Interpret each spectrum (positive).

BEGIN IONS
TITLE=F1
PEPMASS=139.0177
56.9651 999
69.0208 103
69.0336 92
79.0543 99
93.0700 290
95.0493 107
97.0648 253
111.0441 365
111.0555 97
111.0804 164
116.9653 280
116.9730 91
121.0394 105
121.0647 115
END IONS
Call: Likely calcium adduct ion: CaC4H7N2O+. A better scan would help confirm this. RT = 0.8 min

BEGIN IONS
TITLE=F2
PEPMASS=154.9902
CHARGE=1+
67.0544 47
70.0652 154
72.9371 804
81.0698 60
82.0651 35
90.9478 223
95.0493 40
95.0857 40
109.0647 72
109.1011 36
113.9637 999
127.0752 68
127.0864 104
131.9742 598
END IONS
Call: Likely inorganic or metal-containing ion. RT = 0.8 min

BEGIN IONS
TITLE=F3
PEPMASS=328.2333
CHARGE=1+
59.0494 178 C3H7O+
73.0284 115 C3H5O2+
87.0441 78 C4H7O2+
89.0598 999 C4H9O2+
98.9842 55
103.0388 44 C4H7O3+
103.0757 79 C5H11O2+
107.0704 43 C4H11O3+
117.0549 36
133.0858 631 C6H13O3+
147.1018 86 C7H15O3+
177.1121 184 C8H17O4+
195.1218 41 C8H19O5+
283.1749 295 C12H27O7+ (loss of C2H7N)
END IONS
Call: Tentatively CCOCCOCCOCCOCCOCCOCCO (C14H30O7, [M+NH4]+). Class: Organooxygen compounds. RT = 0.7 min.
Ranked candidates for C14H30O7 [M+NH4]+: CCOCCOCCOCCOCCOCCOCCO: 0.59; not listed: 0.41

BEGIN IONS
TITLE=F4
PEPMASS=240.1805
59.0494 74 C3H7O+
73.0284 203 C3H5O2+
89.0598 999 C4H9O2+
90.0630 287
103.0753 60 C5H11O2+
107.0703 87 C4H11O3+
133.0858 412
134.0891 150
177.1120 80 C8H17O4+ (loss of C2H9NO)
195.1227 831 C8H19O5+ (loss of C2H7N)
199.0274 57
217.0164 116
217.0387 204
235.0491 101
END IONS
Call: [M+NH4]+ of C10H22O5; a weak lead is 3,6,9,12-Tetraoxatetradecan-1-ol, CCOCCOCCOCCOCCO or something close to it. Class: Organooxygen compounds. RT = 1.0 min.
Ranked candidates for C10H22O5 [M+NH4]+: 3,6,9,12-Tetraoxatetradecan-1-ol, CCOCCOCCOCCOCCO: 0.43; not listed: 0.57

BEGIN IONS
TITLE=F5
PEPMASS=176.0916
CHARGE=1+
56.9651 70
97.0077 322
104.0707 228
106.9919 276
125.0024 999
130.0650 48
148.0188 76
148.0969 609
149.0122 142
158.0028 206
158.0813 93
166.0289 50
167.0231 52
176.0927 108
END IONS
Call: The ion is C7H14NO4+. Another ion of the same compound would help confirm this. Much of the strong signal is not assigned to this ion. RT = 0.7 min

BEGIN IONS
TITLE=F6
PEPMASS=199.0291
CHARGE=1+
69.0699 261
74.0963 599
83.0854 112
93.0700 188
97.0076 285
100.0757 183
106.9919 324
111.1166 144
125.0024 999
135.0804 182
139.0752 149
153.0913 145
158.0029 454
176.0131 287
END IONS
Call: Unassigned. RT = 1.0 min

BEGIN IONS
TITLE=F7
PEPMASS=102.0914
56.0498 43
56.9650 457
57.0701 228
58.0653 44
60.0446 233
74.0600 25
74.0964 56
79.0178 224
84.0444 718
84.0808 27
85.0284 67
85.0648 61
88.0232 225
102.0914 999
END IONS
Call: The ion is C5H12NO+. RT = 0.7 min

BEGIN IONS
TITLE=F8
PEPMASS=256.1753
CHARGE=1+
87.0439 37
89.0597 999 C4H9O2+
90.9476 33
107.0702 41 C4H11O3+
133.0857 580 C6H13O3+
151.0963 63 C6H15O4+
159.0095 25
177.1120 101 C8H17O4+ (loss of C2H9NO2)
189.0199 25
195.1224 41 C8H19O5+ (loss of C2H7NO)
211.1444 36
233.0101 223
239.1491 431 C10H23O6+ (loss of NH3)
251.0214 41
END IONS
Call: [M+NH4]+ of C10H22O6, probably pentaethylene glycol, OCCOCCOCCOCCOCCO. Class: Organooxygen compounds. RT = 0.9 min.
Ranked candidates for C10H22O6 [M+NH4]+: pentaethylene glycol, OCCOCCOCCOCCOCCO: 0.72; not listed: 0.28

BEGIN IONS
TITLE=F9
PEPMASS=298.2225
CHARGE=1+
59.0493 122 C3H7O+
87.0440 468 C4H7O2+
89.0597 999 C4H9O2+
103.0754 73 C5H11O2+
107.0702 68 C4H11O3+
131.0700 79 C6H11O3+
133.0857 435 C6H13O3+
147.1015 103 C7H15O3+
151.0966 117 C6H15O4+
177.1118 130
195.1224 276 C8H19O5+
253.1641 344 C11H25O6+ (loss of C2H7N)
257.0100 97
275.0203 74
END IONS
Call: Ion formula probably C13H32NO6+. RT = 0.8 min

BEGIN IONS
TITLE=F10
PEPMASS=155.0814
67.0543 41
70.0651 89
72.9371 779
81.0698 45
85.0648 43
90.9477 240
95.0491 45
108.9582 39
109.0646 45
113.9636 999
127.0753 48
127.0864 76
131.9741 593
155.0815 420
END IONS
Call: The ion is C7H11N2O2+. Much of the strong signal is not assigned to this ion. RT = 0.7 min

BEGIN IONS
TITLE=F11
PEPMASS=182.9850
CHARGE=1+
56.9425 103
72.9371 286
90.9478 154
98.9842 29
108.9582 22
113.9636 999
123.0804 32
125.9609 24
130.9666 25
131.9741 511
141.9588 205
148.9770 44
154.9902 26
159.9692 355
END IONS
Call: Likely inorganic or metal-containing ion. RT = 0.8 min

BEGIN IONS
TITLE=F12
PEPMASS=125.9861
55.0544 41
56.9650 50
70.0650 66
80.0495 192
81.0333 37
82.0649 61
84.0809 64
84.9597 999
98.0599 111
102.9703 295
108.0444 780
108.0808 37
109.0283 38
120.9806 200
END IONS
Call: Likely calcium adduct ion: CaC3H4NO2+. RT = 0.8 min

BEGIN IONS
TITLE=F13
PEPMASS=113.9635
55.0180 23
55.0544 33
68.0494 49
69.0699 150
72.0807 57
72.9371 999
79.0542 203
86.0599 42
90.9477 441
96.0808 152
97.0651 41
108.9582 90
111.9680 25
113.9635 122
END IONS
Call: Likely iron adduct ion: FeC2H4NO+. RT = 1.0 min

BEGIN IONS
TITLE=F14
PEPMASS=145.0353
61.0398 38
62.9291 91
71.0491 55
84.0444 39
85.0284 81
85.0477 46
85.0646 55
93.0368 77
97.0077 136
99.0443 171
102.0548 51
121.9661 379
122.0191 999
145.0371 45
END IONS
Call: Small ions: 99.0443 C5H7O2+, 85.0284 C4H5O2+. RT = 0.7 min

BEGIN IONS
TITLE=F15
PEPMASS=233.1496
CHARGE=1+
67.0543 135 C5H7+
72.0445 145 C3H6NO+
88.0392 139 C3H6NO2+
95.0491 200 C6H7O+
99.0804 49 C6H11O+
127.0753 999 C7H11O2+
144.1021 151 C7H14NO2+ (loss of C3H7NO2)
151.9770 105
152.0792 68
187.1234 165
188.0917 381 C8H14NO4+ (loss of C2H7N)
205.0615 99
214.9639 289
233.1528 48
END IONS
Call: Ion formula probably C10H21N2O4+. RT = 1.0 min

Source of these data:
Source given for the study: community of bacterial strains
Acquired on: Q Exactive Plus
Preparation in this study: Strains grown in marine broth 14 days at 25 C, ethyl acetate extraction, C18 SPE cleanup, Hypersil GOLD C18 column, Q Exactive Plus, positive mode data-dependent MS/MS.
Medium: marine broth
Method: Q Exactive Plus, C18, positive mode
Setting: sponge inner cup
Extract: ethyl acetate
Material: bacterial culture ethyl acetate extract
Title: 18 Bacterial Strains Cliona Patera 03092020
